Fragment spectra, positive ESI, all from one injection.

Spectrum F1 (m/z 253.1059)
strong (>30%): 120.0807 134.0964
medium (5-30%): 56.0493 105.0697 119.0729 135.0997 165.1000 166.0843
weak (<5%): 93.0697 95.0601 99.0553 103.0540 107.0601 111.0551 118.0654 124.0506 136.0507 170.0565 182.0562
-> Fragments with one fitting formula: 134.0964 C9H12N+, 120.0807 C8H10N+, 105.0697 C8H9+, 56.0493 C3H6N+. Ranked ion formulas (unconfirmed): C7H18N4O4P+ (score 0.09, explains 100%). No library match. Retention 90 s.

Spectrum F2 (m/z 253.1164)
strong (>30%): 120.0807 [C8H10N+] 134.0964 [C9H12N+]
medium (5-30%): 56.0493 [C3H6N+] 105.0697 [C8H9+] 119.0728 [C8H9N+•] 135.0999 165.1000 [C7H14N2NaO+] 166.0840 [C7H13NNaO2+] 170.0564 253.1164 [precursor]
weak (<5%): 93.0445 93.0697 95.0602 99.0551 103.0540 107.0601 [C6H7N2+] 124.0505 136.0506 182.0563
-> C10H18N2NaO4+; most likely C10H18N2O4 as [M+Na]+. No structure assigned. Class: Carboxylic acids and derivatives. This scan alone may not settle the call. Retention 90 s.
Ranked candidates for C10H18N2O4 [M+Na]+: N,N'-Diacetyl-lysine, CC(=O)NCCCCC(NC(C)=O)C(=O)O: 0.38; other: 0.62

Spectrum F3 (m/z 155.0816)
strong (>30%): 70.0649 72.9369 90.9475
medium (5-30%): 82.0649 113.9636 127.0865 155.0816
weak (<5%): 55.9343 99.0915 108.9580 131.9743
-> Ion formula probably C7H11N2O2+. Some main peaks are unassigned, so the spectrum may be mixed. Retention 90 s.

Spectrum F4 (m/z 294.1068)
strong (>30%): 84.0806 [C5H10N+] 120.0807 [C8H10N+]
medium (5-30%): 84.0442 [C4H6NO+] 129.1022 [C6H13N2O+] 130.0497 [C5H8NO3+] 147.0767 [C5H11N2O3+] 197.0533 [C6H10N2NaO4+] 294.1067 [precursor]
weak (<5%): 130.0860 136.0763 137.0786 147.1124 150.0909
-> C11H17N3NaO5+; most likely C11H17N3O5 as [M+Na]+. No structure assigned. Another ion of the same compound would help confirm this. Retention 91 s.

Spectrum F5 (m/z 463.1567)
strong (>30%): 144.0655 [C6H10NO3+] 154.0861 [C8H12NO2+] 156.0654 [C7H10NO3+] 222.0761 [C11H12NO4+] 281.1133 [C13H17N2O5+] 282.0973 [C13H16NO6+]
medium (5-30%): 86.0599 [C4H8NO+] 98.0600 [C5H8NO+] 100.0392 [C4H6NO2+] 101.0233 [C4H5O3+] 112.0756 [C6H10NO+] 114.0549 [C5H8NO2+] 118.0496 [C4H8NO3+] 128.0704 [C6H10NO2+] 153.1021 [C8H13N2O+] 172.0605 [C7H10NO4+] 176.0706 [C10H10NO2+] 180.0656 [C9H10NO3+] 194.0809 [C10H12NO3+] 199.1075 [C9H15N2O3+] 204.0652 [C11H10NO3+] 212.0917 [C10H14NO4+] 235.1075 [C12H15N2O3+] 236.0912 [C12H14NO4+] 239.1024 [C11H15N2O4+] 240.0865 [C11H14NO5+] 253.1179 [C12H17N2O4+] 254.1024 [C12H16NO5+] 258.0967 [C11H16NO6+] 263.1024 [C13H15N2O4+] 264.0867 [C13H14NO5+] 299.1238 [C13H19N2O6+] 300.1078 [C13H18NO7+] 353.1343 [C16H21N2O7+] 381.1288 [C17H21N2O8+] 399.1383 [C17H23N2O9+]
-> C18H27N2O12+; most likely C18H26N2O12 as [M+H]+. No structure assigned. Retention 92 s.

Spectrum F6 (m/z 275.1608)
strong (>30%): 60.0807 [C3H10N+] 128.0343 [C5H6NO3+]
medium (5-30%): 84.0443 [C4H6NO+] 143.1181 [C7H15N2O+]
weak (<5%): 82.0288 84.0806 170.0816 [C8H12NO3+]
-> Ion formula probably C12H23N2O5+. Retention 92 s.

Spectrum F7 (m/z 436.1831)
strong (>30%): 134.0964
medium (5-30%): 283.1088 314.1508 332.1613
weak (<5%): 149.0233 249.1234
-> Fragments with one fitting formula: 134.0964 C9H12N+. Ranked ion formulas (unconfirmed): C17H31N3O8P+ (score 0.10, explains 100%). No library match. Retention 93 s.

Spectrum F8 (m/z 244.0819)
strong (>30%): 98.0601 [C5H8NO+] 138.0551 [C7H8NO2+]
medium (5-30%): 55.0179 [C3H3O+] 56.0495 [C3H6N+] 70.0651 [C4H8N+] 71.0492 [C4H7O+] 101.0234 [C4H5O3+] 110.0601 [C6H8NO+] 116.0707 [C5H10NO2+] 144.0656 [C6H10NO3+] 152.0707 [C8H10NO2+] 180.0657 [C9H10NO3+]
weak (<5%): 73.0284 80.0495 99.0440
-> [M+H-H2O]+ of C10H15NO7; best candidate, uncertain: 2-(3-carboxypropanoylamino)hexanedioic acid, O=C(O)CCCC(NC(=O)CCC(=O)O)C(=O)O. Class: Carboxylic acids and derivatives. Retention 93 s.
Ranked candidates: 2-(3-carboxypropanoylamino)hexanedioic acid, O=C(O)CCCC(NC(=O)CCC(=O)O)C(=O)O as [M+H-H2O]+: 0.60; 2-(2,5-dioxopyrrolidin-1-yl)hexanedioic acid, O=C(O)CCCC(C(=O)O)N1C(=O)CCC1=O as [M+H]+: 0.04; other: 0.36

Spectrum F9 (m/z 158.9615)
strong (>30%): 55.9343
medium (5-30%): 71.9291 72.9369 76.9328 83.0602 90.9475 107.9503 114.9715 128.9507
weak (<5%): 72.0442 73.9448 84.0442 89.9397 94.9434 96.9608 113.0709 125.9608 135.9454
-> Reads as inorganic or metal-containing ion. Retention 98 s.

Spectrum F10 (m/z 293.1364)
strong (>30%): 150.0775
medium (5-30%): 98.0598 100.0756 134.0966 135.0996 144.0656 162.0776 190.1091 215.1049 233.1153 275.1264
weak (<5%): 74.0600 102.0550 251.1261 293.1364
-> Mass differences fit H2O to 275.1264, C2H4O2 to 233.1153. Fragments with one fitting formula: 162.0776 C7H8N5+, 150.0775 C6H8N5+, 144.0656 C6H10NO3+, 134.0966 C9H12N+, 100.0756 C5H10NO+, 98.0598 C5H8NO+. Ranked ion formulas (unconfirmed): C12H17N6O3+ (score 0.22, explains 90%). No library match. Retention 98 s.

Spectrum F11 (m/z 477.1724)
strong (>30%): 100.0755 [C5H10NO+] 180.1021 [C10H14NO2+] 188.0920 [C8H14NO4+] 254.1026 [C12H16NO5+] 314.1245 [C17H18N2O4+•]
medium (5-30%): 70.0650 [C4H8N+] 84.0810 [C5H10N+] 126.0549 [C6H8NO2+] 126.0916 [C7H12NO+] 128.0707 [C6H10NO2+] 138.0551 [C7H8NO2+] 144.0652 [C6H10NO3+] 146.0813 [C6H12NO3+] 154.1225 [C9H16NO+] 164.1071 [C10H14NO+] 168.0661 [C8H10NO3+] 172.0606 [C7H10NO4+] 174.0918 [C11H12NO+] 192.1019 [C11H14NO2+] 196.1339 [C11H18NO2+] 198.1121 [C10H16NO3+] 207.1490 [C12H19N2O+] 208.0972 [C11H14NO3+] 210.1131 [C11H16NO3+] 222.1128 [C12H16NO3+] 225.1233 [C11H17N2O3+] 226.1081 [C11H16NO4+] 236.0919 [C12H14NO4+] 240.1241 250.1082 251.1393 [C13H19N2O3+] 255.1353 268.1188 [C13H18NO5+] 272.1134 [C12H18NO6+] 296.1147 313.1401 [C14H21N2O6+]
-> C19H29N2O12+; most likely C19H32N2O14 as [M+H-2H2O]+. No structure assigned. Class: Organooxygen compounds. This scan alone may not settle the call. Retention 99 s.
Ranked candidates for C19H32N2O14 [M+H-2H2O]+: alpha-Neup5Ac-(2->6)-Glcp, CC(=O)NC1C(O)OC(COC2(C(=O)O)CC(O)C(NC(C)=O)C(C(O)C(O)CO)O2)C(O)C1O: 0.33; CC(=O)NC1C(OC2CC(O)(C(=O)O)OC(C(O)C(O)CO)C2NC(C)=O)OC(CO)C(O)C1O: 0.06; CC(=O)NC(C=O)C(OC(=O)C1(O)CC(O)C(NC(C)=O)C(C(O)C(O)CO)O1)C(O)C(O)CO: 0.04; CC(=O)NC1C(OC2(C(=O)O)CC(O)C(NC(C)=O)C(C(O)C(O)CO)O2)OC(CO)C(O)C1O: 0.03; Neu5Ac-(alpha-2->3)-GalpNAc, CC(=O)NC1C(O)CC(OC2C(O)C(CO)OC(O)C2NC(C)=O)(C(=O)O)OC1C(O)C(O)CO: 0.03; other: 0.51

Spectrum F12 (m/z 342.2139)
strong (>30%): 70.0649 [C4H8N+] 166.0976 [C8H12N3O+]
medium (5-30%): 84.0806 [C5H10N+] 114.0663 [C4H8N3O+] 116.0705 [C5H10NO2+] 134.0964 [C9H12N+] 211.1187 [C9H15N4O2+] 229.1298 [C9H17N4O3+] 229.1538 [C11H21N2O3+] 342.2161 [precursor]
weak (<5%): 181.0986 233.1421 241.1041
-> C15H28N5O4+; most likely C15H27N5O4 as [M+H]+. No structure assigned. Retention 100 s.

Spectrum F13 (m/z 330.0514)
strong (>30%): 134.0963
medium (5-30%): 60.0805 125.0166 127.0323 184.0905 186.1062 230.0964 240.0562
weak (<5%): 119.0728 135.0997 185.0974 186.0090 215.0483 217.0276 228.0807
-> Fragments with one fitting formula: 60.0805 C3H10N+. No confident formula. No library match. Retention 101 s.

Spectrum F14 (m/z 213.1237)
strong (>30%): 70.0650 [C4H8N+] 72.0807 [C4H10N+] 84.0807 [C5H10N+] 85.0841 116.0707 [C5H10NO2+]
medium (5-30%): 55.0542 [C4H7+] 86.0874 126.0914 [C7H12NO+] 127.0949 128.0974
weak (<5%): 56.0494 74.0602 86.0814 86.0962 95.0601 125.0713 [C6H9N2O+]
-> C10H17N2O3+; most likely C10H16N2O3 as [M+H]+. No structure assigned. Class: Carboxylic acids and derivatives. Retention 101 s.

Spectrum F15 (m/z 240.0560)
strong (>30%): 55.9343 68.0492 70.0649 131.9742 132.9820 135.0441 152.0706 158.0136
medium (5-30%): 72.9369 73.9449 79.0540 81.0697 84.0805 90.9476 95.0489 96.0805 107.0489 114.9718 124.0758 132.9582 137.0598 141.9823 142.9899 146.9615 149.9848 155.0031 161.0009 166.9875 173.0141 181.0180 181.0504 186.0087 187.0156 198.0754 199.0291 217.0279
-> Likely iron adduct ion: FeC9H16N2O2+. Retention 102 s.

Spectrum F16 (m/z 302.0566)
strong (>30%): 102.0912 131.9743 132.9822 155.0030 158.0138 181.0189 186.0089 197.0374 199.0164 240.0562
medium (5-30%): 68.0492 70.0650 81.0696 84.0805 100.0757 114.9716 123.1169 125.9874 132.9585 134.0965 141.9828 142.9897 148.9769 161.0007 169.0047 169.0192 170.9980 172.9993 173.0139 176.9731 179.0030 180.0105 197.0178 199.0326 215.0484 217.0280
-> Mass differences fit C5H7NO3 to 173.0139. Fragments with one fitting formula: 100.0757 C5H10NO+, 84.0805 C5H10N+, 81.0696 C6H9+, 70.0650 C4H8N+, 68.0492 C4H6N+. No confident formula. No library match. Retention 102 s.

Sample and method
Organism: Amycolatopsis japonicum
Instrument: Orbitrap ID-X
Preparation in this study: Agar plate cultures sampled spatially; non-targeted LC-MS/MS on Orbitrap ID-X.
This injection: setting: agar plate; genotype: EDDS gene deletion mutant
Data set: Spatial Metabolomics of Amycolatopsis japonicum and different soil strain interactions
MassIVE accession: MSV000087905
